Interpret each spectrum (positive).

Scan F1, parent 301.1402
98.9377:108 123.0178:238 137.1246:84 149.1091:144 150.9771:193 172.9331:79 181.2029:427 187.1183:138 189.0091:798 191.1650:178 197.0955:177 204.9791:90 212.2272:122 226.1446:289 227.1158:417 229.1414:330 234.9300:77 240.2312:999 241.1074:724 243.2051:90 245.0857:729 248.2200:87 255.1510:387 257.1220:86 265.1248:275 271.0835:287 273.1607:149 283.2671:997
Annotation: Composition C16H22NaO4+; not identified further. This ion alone may not settle the call. RT = 25.0 min

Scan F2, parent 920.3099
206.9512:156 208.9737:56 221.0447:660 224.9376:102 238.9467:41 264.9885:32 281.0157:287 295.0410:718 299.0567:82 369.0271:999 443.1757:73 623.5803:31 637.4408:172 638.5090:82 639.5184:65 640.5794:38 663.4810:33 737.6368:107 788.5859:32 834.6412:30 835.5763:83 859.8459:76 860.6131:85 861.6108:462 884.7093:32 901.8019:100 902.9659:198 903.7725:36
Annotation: Likely siloxane background ion. A better scan would help confirm this. RT = 24.9 min

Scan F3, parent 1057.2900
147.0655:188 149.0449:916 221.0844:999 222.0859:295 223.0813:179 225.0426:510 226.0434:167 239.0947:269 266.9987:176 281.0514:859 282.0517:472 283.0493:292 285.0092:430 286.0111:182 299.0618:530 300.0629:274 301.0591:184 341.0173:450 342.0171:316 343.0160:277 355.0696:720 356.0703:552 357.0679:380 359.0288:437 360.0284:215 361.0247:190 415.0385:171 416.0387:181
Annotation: Fragments with one fitting formula: 149.0449 C5H9O5+, 147.0655 C6H11O4+. RT = 25.0 min

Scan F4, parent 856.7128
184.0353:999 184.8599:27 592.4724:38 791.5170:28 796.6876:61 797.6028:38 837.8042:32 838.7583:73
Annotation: Best ion formula, uncertain: C50H99NO7P+. A better scan would help confirm this. RT = 24.7 min

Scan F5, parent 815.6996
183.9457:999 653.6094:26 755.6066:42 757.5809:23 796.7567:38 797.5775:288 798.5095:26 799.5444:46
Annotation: Best ion formula, uncertain: C47H96N2O6P+. A better scan would help confirm this. Some main peaks are unassigned, so the spectrum may be mixed. RT = 24.6 min

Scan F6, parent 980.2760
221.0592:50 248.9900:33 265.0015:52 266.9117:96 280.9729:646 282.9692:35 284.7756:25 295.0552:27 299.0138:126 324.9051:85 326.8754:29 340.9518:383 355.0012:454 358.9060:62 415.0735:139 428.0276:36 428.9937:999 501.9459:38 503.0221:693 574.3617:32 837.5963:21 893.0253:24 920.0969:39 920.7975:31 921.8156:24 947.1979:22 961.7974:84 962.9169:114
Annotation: Likely siloxane background ion. A better scan would help confirm this. RT = 24.7 min

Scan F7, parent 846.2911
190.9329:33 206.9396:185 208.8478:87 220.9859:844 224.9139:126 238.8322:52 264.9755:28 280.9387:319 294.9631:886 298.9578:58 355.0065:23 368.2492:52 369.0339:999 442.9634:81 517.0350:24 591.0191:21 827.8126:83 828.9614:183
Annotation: Likely siloxane background ion. A better scan would help confirm this. RT = 24.4 min

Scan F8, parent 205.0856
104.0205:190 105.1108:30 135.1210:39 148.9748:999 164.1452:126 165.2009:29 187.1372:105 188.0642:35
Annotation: Composition C12H13O3+; not identified further. A better scan would help confirm this. Some main peaks are unassigned, so the spectrum may be mixed. RT = 24.8 min

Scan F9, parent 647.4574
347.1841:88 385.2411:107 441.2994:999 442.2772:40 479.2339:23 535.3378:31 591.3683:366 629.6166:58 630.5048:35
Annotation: Best ion formula, uncertain: C42H64O3P+. Some main peaks are unassigned, so the spectrum may be mixed. RT = 24.7 min

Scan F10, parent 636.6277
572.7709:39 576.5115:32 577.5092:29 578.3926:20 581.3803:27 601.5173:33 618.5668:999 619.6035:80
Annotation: Best ion formula, uncertain: C41H82NO3+. Some main peaks are unassigned, so the spectrum may be mixed. RT = 24.9 min

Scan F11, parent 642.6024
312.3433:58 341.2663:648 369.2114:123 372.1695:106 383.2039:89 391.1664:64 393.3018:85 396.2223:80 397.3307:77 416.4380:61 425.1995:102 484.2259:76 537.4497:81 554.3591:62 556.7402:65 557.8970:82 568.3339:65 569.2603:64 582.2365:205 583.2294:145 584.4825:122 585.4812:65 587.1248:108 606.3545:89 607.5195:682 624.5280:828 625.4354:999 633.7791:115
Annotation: Best ion formula, uncertain: C39H80NO5+. A better scan would help confirm this. RT = 25.1 min

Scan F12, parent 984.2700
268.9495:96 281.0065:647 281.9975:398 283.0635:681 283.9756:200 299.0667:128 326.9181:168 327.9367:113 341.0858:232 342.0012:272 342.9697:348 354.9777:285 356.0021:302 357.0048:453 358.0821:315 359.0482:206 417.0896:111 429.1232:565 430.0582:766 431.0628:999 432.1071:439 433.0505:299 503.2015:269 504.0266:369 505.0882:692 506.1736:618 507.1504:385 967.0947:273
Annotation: Likely siloxane background ion. A better scan would help confirm this. RT = 24.5 min

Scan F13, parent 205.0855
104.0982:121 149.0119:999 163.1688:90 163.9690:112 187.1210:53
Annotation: Best ion formula, uncertain: C12H13O3+. Some main peaks are unassigned, so the spectrum may be mixed. RT = 25.1 min

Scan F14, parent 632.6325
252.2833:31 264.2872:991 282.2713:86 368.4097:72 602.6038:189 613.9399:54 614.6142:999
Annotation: Best ion formula, uncertain: C42H82NO2+. A better scan would help confirm this. RT = 25.2 min

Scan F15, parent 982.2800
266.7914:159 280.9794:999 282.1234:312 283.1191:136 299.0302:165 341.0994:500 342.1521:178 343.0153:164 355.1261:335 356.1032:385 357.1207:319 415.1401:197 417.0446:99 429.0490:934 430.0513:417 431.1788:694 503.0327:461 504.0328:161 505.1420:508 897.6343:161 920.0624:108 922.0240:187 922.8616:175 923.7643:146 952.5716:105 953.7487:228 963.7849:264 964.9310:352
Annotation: Best ion formula, uncertain: C43H52NO25+. RT = 24.7 min.
Annotated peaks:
  355.1261 C16H21NO8+•
  356.1032 C23H16O4+•
  357.1207 C19H19NO6+•
  415.1401 C25H21NO5+•
  417.0446 C19H13O11+
  431.1788 C34H23+

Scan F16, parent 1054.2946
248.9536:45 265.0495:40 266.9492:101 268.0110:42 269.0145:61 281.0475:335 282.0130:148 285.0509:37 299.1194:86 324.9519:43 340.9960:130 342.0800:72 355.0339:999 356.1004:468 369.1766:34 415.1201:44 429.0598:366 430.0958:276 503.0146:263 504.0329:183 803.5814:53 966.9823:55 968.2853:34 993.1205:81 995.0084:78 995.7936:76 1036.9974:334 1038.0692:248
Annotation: Likely siloxane background ion. A better scan would help confirm this. RT = 25.1 min

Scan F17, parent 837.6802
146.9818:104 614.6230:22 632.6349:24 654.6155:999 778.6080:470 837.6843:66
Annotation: Likely the lipid SM 42:1;O2 (C47H95N2O6P, [M+Na]+). RT = 24.3 min.
Annotated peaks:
  146.9818 C2H5NaO4P+
  654.6155 C42H81NNaO2+
  778.6080 C44H86NNaO6P+ loss of C3H9N
  837.6843 precursor

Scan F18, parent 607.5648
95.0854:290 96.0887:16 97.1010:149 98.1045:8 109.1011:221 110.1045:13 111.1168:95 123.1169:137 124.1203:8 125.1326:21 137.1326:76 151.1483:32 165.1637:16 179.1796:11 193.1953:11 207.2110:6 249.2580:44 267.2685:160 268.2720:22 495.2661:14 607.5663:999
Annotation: Composition C39H75O4+; not identified further. RT = 24.9 min.
Annotated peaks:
  95.0854 C7H11+
  97.1010 C7H13+
  109.1011 C8H13+
  111.1168 C8H15+
  123.1169 C9H15+
  125.1326 C9H17+
  137.1326 C10H17+
  151.1483 C11H19+
  165.1637 C12H21+
  249.2580 C18H33+
  267.2685 C18H35O+
  607.5663 precursor

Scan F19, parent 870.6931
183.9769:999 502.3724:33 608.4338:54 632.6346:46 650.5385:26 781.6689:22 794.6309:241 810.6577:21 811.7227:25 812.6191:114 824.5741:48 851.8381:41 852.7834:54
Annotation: Tentatively the lipid PC 42:2 (C50H97NO8P, [M]+). A better scan would help confirm this. RT = 24.3 min.
Annotated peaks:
  632.6346 C42H82NO2+

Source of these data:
Organism or sample type: Homo sapiens
MS platform: LTQ Velos ETD
Preparation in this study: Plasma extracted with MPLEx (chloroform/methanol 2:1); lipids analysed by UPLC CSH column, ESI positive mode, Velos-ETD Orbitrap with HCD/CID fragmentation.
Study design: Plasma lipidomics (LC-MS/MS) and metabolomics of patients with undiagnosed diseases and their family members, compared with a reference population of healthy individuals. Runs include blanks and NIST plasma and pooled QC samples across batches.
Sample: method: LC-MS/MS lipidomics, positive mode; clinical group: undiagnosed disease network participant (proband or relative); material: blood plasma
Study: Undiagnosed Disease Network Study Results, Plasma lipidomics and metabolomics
